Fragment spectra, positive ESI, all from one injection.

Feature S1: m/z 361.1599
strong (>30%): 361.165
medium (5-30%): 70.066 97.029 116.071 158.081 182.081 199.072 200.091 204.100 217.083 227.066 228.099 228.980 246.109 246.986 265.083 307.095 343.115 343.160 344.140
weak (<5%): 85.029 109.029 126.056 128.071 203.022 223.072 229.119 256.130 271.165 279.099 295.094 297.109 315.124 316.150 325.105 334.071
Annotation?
Mass differences fit C5H8O4 to 229.119, C8H13NO5 to 158.081. Small ions: 116.071 C5H10NO2+, 109.029 C6H5O2+, 97.029 C5H5O2+, 85.029 C4H5O2+, 70.066 C4H8N+. Formula: undetermined. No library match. Observed at 2.0 min.

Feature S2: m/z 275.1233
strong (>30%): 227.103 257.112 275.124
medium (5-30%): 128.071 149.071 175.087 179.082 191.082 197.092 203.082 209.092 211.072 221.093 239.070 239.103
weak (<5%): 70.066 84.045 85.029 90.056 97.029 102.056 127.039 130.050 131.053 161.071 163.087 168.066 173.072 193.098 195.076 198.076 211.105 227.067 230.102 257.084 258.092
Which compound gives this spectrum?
Mass differences fit 2 H2O to 239.103, 3 H2O to 221.093. C11H19N2O6+; most likely C11H18N2O6 as [M+H]+. No structure assigned. Observed at 2.0 min.

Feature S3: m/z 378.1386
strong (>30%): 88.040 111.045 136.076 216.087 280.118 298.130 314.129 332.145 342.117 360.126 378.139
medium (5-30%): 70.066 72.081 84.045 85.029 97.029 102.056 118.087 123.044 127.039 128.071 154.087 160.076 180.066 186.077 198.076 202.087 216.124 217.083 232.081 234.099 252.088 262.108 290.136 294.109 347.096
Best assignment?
Mass differences fit C6H10O4 to 232.081, C6H10O5 to 216.087, C6H12O6 to 198.076. Small ions: 136.076 C8H10NO+, 118.087 C5H12NO2+, 111.045 C6H7O2+, 88.040 C3H6NO2+, 70.066 C4H8N+. Formula: undetermined. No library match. Observed at 2.0 min.

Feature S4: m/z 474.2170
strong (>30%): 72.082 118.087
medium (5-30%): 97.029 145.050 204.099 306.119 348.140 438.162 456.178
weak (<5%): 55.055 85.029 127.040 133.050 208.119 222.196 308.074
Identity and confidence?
Small ions: 145.050 C6H9O4+, 118.087 C5H12NO2+, 97.029 C5H5O2+, 72.082 C4H10N+. Formula: undetermined. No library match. Observed at 2.0 min.

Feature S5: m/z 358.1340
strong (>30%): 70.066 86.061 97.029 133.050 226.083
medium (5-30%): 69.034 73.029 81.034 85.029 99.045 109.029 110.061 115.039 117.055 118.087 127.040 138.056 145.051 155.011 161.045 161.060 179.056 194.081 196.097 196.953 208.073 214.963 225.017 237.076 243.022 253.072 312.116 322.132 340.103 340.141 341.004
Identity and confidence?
Small ions: 133.050 C5H9O4+, 97.029 C5H5O2+, 86.061 C4H8NO+, 85.029 C4H5O2+, 70.066 C4H8N+. Formula: undetermined. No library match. Observed at 2.0 min.

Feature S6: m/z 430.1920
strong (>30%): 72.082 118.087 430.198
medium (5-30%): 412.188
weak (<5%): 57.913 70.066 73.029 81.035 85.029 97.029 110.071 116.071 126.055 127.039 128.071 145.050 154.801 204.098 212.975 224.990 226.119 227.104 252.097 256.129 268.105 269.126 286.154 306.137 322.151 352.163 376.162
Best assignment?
Small ions: 118.087 C5H12NO2+, 72.082 C4H10N+. Formula: undetermined. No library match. Observed at 2.0 min.

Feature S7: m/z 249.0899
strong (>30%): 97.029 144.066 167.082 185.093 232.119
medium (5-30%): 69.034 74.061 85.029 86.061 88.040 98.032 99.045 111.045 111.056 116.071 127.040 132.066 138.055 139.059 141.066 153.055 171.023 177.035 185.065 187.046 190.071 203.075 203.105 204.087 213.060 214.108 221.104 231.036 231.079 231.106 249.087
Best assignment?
Small ions: 144.066 C6H10NO3+, 132.066 C5H10NO3+, 99.045 C5H7O2+, 97.029 C5H5O2+, 86.061 C4H8NO+. Tentative formulas, best first: C9H17N2O4S+ 0.81. Top candidate: [M+H]+ of C9H16N2O4S. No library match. Observed at 2.0 min.

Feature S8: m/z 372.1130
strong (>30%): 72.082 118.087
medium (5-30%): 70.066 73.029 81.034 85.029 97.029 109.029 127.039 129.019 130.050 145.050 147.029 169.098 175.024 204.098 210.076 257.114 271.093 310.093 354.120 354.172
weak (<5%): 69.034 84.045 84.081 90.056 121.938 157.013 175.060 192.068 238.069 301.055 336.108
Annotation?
Ion formula probably C12H22NO12+. Observed at 2.0 min.

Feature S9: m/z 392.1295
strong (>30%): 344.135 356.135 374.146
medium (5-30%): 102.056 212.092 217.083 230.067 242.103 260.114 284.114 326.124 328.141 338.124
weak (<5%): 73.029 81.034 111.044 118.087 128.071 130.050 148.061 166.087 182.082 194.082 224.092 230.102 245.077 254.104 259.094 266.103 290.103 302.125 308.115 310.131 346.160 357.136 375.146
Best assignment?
Ion formula C14H22N3O10+; adduct and structure open. A better scan would help confirm this. Some main peaks are unassigned, so the spectrum may be mixed. Observed at 2.0 min.

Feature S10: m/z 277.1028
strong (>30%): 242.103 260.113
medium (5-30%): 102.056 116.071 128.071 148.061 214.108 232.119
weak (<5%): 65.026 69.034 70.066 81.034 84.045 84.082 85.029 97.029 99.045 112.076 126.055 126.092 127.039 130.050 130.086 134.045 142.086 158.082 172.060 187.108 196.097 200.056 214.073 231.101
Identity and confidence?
Ion formula C10H17N2O7+; adduct and structure open. Some main peaks are unassigned, so the spectrum may be mixed. Observed at 2.0 min.

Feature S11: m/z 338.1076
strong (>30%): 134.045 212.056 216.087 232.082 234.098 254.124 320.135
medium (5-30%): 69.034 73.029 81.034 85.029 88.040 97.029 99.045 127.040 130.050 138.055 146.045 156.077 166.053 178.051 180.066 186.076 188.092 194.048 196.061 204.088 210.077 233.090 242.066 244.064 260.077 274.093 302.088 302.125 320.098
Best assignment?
Mass differences fit H2O to 320.098, 2 H2O to 302.088, CH2O2 + H2O to 274.093. C12H20NO10+; most likely C12H19NO10 as [M+H]+. No structure assigned. Observed at 2.0 min.

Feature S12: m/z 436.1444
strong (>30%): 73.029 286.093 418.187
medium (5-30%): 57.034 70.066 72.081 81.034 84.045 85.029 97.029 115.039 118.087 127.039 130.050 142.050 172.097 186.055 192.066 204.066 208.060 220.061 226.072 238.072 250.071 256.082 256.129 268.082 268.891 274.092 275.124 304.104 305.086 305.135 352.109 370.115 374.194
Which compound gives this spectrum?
Mass differences fit C5H8O4 to 304.104, C6H10O5 to 274.092, C6H12O6 to 256.082. Ion formula probably C17H26NO12+. Observed at 2.0 min.

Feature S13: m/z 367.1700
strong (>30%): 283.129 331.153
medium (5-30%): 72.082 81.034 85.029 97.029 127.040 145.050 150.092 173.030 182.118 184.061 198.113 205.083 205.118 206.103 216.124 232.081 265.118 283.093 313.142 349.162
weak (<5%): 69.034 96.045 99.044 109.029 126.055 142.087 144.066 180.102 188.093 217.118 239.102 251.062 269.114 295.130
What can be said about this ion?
Mass differences fit C6H10O5 to 205.118. C14H27N2O9+; most likely C14H26N2O9 as [M+H]+. No structure assigned. Observed at 2.0 min.

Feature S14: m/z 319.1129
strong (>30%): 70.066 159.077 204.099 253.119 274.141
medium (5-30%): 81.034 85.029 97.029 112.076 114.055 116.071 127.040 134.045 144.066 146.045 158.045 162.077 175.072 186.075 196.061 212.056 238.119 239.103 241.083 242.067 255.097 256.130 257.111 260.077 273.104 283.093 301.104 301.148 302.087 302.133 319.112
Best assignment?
Mass differences fit NH3 to 302.087, H2O to 301.104. Ion formula probably C12H19N2O8+. This ion alone may not settle the call. Observed at 2.0 min.

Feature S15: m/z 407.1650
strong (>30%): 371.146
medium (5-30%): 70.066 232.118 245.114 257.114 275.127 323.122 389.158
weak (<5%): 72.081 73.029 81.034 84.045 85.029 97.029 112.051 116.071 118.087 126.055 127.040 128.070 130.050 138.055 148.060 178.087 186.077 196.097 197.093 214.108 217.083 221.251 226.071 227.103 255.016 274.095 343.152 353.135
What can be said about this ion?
Mass differences fit 2 H2O to 371.146, C6H10O5 to 245.114. C16H27N2O10+; most likely C16H26N2O10 as [M+H]+. No structure assigned. Observed at 2.0 min.

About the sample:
Source given for the study: cereal vinegar sediment (food)
Instrument: Q Exactive HF-X
Preparation in this study: 100 mg sediment extracted with 80% methanol containing 2-chlorophenylalanine, bead grinding, ultrasonication, centrifugation, 0.22 um filtration. Vanquish UHPLC, HSS T3 column, Q Exactive HF-X, positive mode, DDA HCD.
Sample: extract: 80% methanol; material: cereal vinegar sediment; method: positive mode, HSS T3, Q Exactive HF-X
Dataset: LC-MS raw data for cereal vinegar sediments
